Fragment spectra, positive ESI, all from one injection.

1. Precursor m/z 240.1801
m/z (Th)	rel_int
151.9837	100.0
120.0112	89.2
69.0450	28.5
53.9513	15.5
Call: Ion formula C10H26NO5+; adduct and structure open. This scan alone may not settle the call. It comes off at 32 s.

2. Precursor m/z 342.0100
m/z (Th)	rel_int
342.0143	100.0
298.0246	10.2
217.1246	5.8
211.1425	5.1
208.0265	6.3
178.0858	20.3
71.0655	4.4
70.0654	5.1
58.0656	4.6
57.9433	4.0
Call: Low-mass fragments fit 70.0654 C4H8N+, 58.0656 C3H8N+. Commonly read as 70.0654 (proline immonium), though other structures fit. It comes off at 32 s.

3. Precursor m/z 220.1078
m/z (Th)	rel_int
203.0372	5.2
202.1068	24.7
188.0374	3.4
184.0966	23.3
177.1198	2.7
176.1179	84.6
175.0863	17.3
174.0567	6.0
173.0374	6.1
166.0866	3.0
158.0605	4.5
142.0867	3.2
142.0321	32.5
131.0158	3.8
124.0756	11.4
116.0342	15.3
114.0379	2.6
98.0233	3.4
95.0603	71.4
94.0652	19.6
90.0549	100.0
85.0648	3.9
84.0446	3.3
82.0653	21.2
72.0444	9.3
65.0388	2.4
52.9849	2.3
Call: Likely formula C11H13N3O2 ([M+H]+, ion C11H14N3O2+). (p = 0.81). It comes off at 33 s.
Fragment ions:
- 176.1179 C10H14N3+ (CO2 lost)
- 175.0863 C10H11N2O+ (CH3NO lost)
- 158.0605 C10H8NO+ (CH6N2O lost)
- 124.0756 C7H10NO+ (C4H4N2O lost)
- 95.0603 C5H7N2+
- 94.0652 C6H8N+
- 90.0549 C3H8NO2+
- 82.0653 C5H8N+
- 72.0444 C3H6NO+

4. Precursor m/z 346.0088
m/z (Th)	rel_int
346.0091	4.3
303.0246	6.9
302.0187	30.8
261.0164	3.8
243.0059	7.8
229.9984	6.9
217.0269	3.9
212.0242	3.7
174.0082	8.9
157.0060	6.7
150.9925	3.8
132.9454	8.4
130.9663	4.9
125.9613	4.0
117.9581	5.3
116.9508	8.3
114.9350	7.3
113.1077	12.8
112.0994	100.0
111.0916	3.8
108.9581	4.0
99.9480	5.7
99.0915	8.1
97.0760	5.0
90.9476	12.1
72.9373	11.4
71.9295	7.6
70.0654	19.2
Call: Reads as iron adduct ion (FeC10H14N2O8+). (p = 0.61). It comes off at 34 s.

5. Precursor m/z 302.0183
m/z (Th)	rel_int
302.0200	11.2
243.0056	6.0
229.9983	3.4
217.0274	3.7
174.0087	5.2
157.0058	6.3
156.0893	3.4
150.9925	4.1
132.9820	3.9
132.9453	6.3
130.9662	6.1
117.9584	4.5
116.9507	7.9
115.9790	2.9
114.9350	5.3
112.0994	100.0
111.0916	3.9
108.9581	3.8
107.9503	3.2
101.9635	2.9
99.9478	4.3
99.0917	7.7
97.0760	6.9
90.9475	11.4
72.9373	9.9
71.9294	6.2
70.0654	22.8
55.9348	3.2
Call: Low-mass fragments fit 99.0917 C5H11N2+, 97.0760 C5H9N2+, 70.0654 C4H8N+. Commonly read as 70.0654 (proline immonium), though other structures fit. It comes off at 35 s.

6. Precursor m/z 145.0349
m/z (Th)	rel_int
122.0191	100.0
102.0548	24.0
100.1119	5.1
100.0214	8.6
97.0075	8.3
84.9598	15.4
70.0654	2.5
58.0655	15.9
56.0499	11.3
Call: No annotation. It comes off at 43 s.

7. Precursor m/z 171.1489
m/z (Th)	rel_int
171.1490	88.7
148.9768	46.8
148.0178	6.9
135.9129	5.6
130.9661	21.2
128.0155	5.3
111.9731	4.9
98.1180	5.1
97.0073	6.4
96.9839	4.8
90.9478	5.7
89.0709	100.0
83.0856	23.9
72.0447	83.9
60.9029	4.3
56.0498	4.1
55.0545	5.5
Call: [M+H]+ of C9H18N2O; best candidate, uncertain: 3-Cyclohexyl-1,1-dimethylurea, CN(C)C(=O)NC1CCCCC1. This scan alone may not settle the call. (p = 0.55). It comes off at 44 s.
Fragment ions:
- 171.1490 C9H19N2O+ precursor
- 89.0709 C3H9N2O+ (C6H10 lost)
- 83.0856 C6H11+ (C3H8N2O lost)
- 72.0447 C3H6NO+ (C6H13N lost)
- 56.0498 C3H6N+
- 55.0545 C4H7+
Candidates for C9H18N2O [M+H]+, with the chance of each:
- 3-Cyclohexyl-1,1-dimethylurea, CN(C)C(=O)NC1CCCCC1 (0.55)
- not listed (0.45)

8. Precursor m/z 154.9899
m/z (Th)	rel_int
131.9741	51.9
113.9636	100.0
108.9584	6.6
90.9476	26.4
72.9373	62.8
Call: Likely inorganic or metal-containing ion. (p = 0.80). It comes off at 44 s.

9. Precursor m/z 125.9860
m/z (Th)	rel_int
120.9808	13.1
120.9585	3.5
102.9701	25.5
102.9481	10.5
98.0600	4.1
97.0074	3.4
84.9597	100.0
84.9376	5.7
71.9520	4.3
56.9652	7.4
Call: Reads as calcium adduct ion (CaC3H4NO2+). (p = 0.65). It comes off at 47 s.

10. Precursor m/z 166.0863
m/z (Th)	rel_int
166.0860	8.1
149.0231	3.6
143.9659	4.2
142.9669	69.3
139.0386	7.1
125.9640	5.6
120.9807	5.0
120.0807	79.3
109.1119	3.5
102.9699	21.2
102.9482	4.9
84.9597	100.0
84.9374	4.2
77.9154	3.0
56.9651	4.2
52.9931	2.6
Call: Ion formula C9H12NO2+; adduct and structure open. Much of the strong signal is not assigned to this ion. It comes off at 48 s.

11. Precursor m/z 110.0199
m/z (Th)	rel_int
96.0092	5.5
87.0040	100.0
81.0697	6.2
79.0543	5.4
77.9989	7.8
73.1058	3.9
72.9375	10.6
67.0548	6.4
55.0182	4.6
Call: Reads as magnesium adduct ion (MgC2H4N3O+). This scan alone may not settle the call. (p = 0.90). It comes off at 52 s.

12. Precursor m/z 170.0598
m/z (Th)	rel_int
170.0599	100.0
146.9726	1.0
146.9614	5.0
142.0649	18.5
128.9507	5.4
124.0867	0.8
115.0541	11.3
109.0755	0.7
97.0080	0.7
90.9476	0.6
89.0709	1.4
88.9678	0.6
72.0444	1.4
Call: [M+H-H2O]+ of C11H9NO2; best candidate, uncertain: Indoleacrylic acid, O=C(O)C=Cc1c[nH]c2ccccc12. (p = 0.60). It comes off at 52 s.
Fragment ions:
- 170.0599 C11H8NO+ precursor
- 142.0649 C10H8N+ (CO lost)
- 115.0541 C9H7+ (C2HNO lost)
Candidates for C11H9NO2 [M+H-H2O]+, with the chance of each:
- Indoleacrylic acid, O=C(O)C=Cc1c[nH]c2ccccc12 (0.60)
- 3-amino-2-naphthoic acid, Nc1cc2ccccc2cc1C(=O)O (0.08)
- not listed (0.32)

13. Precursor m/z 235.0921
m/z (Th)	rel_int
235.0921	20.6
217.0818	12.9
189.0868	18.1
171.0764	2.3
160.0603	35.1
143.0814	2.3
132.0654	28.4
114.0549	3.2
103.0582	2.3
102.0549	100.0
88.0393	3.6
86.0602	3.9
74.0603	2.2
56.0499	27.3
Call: Likely Ethylenediaminetriacetic acid, O=C(O)CNCCN(CC(=O)O)CC(=O)O (C8H14N2O6, [M+H]+). Class: Carboxylic acids and derivatives. (p = 0.71). It comes off at 52 s.
Fragment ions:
- 235.0921 C8H15N2O6+ precursor
- 217.0818 C8H13N2O5+ (H2O lost)
- 189.0868 C7H13N2O4+ (CH2O2 lost)
- 160.0603 C6H10NO4+ (C2H5NO2 lost)
- 132.0654 C5H10NO3+
- 102.0549 C4H8NO2+
- 56.0499 C3H6N+
Candidates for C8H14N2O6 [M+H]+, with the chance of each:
- Ethylenediaminetriacetic acid, O=C(O)CNCCN(CC(=O)O)CC(=O)O (0.71)
- not listed (0.29)

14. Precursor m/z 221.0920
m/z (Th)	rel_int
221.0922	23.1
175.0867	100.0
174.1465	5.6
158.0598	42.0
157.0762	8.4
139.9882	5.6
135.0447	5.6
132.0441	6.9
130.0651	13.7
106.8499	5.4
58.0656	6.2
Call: [M+H]+ of C11H12N2O3; best candidate, uncertain: Oxindolylalanine, NC(CC1C(=O)Nc2ccccc21)C(=O)O. (p = 0.63). It comes off at 54 s.
Fragment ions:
- 221.0922 C11H13N2O3+ precursor
- 175.0867 C10H11N2O+ (CH2O2 lost)
- 158.0598 C10H8NO+ (CH5NO2 lost)
- 157.0762 C10H9N2+ (CH2O2 + H2O lost)
- 135.0447 C8H7O2+ (C3H6N2O lost)
- 132.0441 C8H6NO+ (C3H7NO2 lost)
- 130.0651 C9H8N+ (C2H5NO3 lost)
- 58.0656 C3H8N+
Candidates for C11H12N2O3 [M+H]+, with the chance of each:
- Oxindolylalanine, NC(CC1C(=O)Nc2ccccc21)C(=O)O (0.63)
- O=C(O)C1CC2c3ccccc3NOC2N1 (0.04)
- 2-(3-amino-2-oxo-3,4-dihydro-1H-quinolin-4-yl)acetic acid, NC1C(=O)Nc2ccccc2C1CC(=O)O (0.04)
- O=C(O)C1CC2(O)c3ccccc3NC2N1 (0.03)
- not listed (0.26)

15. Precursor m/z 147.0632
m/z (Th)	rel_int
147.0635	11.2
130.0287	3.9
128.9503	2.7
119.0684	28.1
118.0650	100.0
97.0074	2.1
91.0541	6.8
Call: Not annotated. It comes off at 56 s.

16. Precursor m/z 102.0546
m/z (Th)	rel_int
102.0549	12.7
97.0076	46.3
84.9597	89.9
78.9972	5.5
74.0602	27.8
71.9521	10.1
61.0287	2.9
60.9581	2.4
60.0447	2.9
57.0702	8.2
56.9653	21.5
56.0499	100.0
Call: Likely formula C4H7NO2 ([M+H]+, ion C4H8NO2+). It comes off at 58 s.

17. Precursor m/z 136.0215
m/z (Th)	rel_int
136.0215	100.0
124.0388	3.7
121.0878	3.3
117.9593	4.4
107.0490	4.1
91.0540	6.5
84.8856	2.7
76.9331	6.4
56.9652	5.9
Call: Ion formula probably C7H6NS+. This scan alone may not settle the call. It comes off at 60 s.

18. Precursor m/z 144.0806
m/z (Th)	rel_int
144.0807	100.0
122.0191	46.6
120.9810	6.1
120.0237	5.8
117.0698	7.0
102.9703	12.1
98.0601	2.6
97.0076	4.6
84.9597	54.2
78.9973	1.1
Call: Ion formula probably C10H10N+. The call may need more than this one scan. Much of the strong signal is not assigned to this ion. It comes off at 60 s.

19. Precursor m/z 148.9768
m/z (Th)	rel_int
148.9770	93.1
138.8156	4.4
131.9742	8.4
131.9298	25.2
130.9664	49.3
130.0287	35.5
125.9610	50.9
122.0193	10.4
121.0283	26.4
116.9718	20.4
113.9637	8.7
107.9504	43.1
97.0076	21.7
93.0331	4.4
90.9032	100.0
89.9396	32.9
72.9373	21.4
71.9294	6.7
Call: Likely inorganic or metal-containing ion. (p = 0.80). It comes off at 61 s.

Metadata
Source: Homo sapiens
MS platform: Q Exactive
Sample: extract: methanol-water (4:1); method: C18 positive mode Q Exactive; sampling clock time: 5:20; material: blood plasma; time: Visit1; clinical group: sleep deprivation
Study: ONR Primary - Human-Plasma
